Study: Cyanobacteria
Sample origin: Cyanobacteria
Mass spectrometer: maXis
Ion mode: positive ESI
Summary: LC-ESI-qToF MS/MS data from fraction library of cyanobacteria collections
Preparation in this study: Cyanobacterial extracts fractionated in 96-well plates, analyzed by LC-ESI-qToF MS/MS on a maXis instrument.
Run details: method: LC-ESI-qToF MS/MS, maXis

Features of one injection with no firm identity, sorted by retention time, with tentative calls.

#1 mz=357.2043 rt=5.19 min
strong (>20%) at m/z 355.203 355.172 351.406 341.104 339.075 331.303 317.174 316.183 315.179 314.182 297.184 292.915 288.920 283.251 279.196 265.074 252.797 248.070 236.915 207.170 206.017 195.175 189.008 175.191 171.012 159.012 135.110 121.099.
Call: Tentative composition C20H30NaO4+. This scan alone may not settle the call.

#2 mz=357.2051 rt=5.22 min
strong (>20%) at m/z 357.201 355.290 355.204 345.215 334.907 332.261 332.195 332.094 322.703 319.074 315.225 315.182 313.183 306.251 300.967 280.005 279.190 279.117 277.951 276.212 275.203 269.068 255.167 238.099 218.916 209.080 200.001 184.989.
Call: Tentative composition C20H30NaO4+. This scan alone may not settle the call.

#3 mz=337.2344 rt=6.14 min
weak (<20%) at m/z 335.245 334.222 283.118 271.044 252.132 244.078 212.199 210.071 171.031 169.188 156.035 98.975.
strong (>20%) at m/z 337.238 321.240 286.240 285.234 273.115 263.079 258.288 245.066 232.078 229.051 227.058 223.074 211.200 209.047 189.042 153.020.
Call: Tentative composition C20H33O4+. This scan alone may not settle the call.

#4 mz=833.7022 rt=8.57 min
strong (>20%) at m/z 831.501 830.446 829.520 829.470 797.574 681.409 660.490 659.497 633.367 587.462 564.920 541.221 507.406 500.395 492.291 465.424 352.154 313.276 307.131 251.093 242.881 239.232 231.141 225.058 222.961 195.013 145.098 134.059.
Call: Tentative composition C55H93O5+.

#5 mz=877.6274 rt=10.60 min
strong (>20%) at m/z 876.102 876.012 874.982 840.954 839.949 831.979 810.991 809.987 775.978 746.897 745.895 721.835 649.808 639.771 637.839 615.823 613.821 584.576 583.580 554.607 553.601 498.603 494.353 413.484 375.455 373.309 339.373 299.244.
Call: Tentative composition C52H86NaO9+. Another ion of the same compound would help confirm this. Some main peaks are unassigned, so the spectrum may be mixed.

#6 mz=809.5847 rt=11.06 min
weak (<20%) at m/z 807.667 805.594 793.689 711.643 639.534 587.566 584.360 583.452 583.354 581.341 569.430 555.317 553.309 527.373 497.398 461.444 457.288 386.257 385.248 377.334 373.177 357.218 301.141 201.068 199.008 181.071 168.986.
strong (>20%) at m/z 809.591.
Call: A weak lead: PC 36:2, C44H84NO8P, [M+Na]+. What was isolated is the M+1 isotope of that ion. Estimated probability 0.53.

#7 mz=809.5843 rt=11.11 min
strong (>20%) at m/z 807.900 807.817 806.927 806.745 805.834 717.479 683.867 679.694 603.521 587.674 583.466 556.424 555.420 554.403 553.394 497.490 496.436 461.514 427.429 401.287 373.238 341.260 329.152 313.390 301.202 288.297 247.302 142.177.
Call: Tentative composition C44H84NNaO8P+. What was isolated is the M+1 isotope of that ion.

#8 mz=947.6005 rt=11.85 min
weak (<20%) at m/z 947.600 [C53H88O12P+ precursor] 945.912 945.867 945.807 945.000 944.903 944.785 943.818 879.624 729.676 672.387 653.372 613.360 584.350 556.326 555.314 325.320 305.194 [C15H29O6+] 299.129 [C18H19O4+] 265.165 [C12H25O6+] 205.074 134.127 133.096.
strong (>20%) at m/z 943.891 813.611 812.607 811.609 749.644.
Call: A weak lead: PI 44:7, C53H89O13P, [M+H-H2O]+. Estimated probability 0.58.

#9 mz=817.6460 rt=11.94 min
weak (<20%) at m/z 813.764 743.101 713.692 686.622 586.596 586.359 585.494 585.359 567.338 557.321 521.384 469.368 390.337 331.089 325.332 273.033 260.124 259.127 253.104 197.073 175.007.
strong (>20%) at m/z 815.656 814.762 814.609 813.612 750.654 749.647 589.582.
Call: Tentative composition C45H90N2O8P+. Another ion of the same compound would help confirm this.
